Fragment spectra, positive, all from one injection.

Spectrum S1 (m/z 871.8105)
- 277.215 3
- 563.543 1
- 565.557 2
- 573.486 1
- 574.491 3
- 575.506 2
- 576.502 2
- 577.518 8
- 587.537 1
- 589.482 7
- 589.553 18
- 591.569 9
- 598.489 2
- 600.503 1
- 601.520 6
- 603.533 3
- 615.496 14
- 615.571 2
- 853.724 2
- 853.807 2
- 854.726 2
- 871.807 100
Tentative composition C57H107O5+. Retention time: 10.9 min.
Peak formulas, by exact mass: 277.215 = C18H29O2+; 563.543 = C37H71O3+; 565.557 = C37H73O3+; 573.486 = C37H65O4+; 575.506 = C37H67O4+; 577.518 = C37H69O4+; 587.537 = C39H71O3+; 589.482 = C37H65O5+; 589.553 = C39H73O3+; 591.569 = C39H75O3+; 601.520 = C39H69O4+; 603.533 = C39H71O4+; 615.571 = C41H75O3+; 871.807 = precursor

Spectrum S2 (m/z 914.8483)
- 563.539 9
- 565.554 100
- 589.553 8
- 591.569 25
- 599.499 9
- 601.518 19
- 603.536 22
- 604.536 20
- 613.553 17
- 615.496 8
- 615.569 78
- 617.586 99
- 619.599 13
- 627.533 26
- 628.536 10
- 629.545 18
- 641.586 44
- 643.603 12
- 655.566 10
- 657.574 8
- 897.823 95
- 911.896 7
Ion C59H112NO5+, likely [M+NH4]+ of C59H108O5; structure open. Retention time: 11.0 min.
Peak formulas, by exact mass: 563.539 = C37H71O3+; 565.554 = C37H73O3+; 589.553 = C39H73O3+; 591.569 = C39H75O3+; 601.518 = C39H69O4+; 603.536 = C39H71O4+; 613.553 = C41H73O3+; 615.569 = C41H75O3+; 617.586 = C41H77O3+; 641.586 = C43H77O3+; 643.603 = C43H79O3+; 897.823 = C59H109O5+

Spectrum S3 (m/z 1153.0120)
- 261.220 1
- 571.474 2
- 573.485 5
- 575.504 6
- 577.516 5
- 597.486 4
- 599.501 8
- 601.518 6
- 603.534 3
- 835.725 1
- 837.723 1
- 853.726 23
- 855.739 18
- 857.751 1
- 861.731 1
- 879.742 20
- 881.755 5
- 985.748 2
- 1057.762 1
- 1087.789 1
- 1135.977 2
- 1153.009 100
Ion C73H134NO8+, likely [M+NH4]+ of C73H130O8; structure open. Retention time: 11.0 min.

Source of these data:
Species: Homo sapiens
This injection: material: white subcutaneous adipose tissue; method: QTOF positive mode
Data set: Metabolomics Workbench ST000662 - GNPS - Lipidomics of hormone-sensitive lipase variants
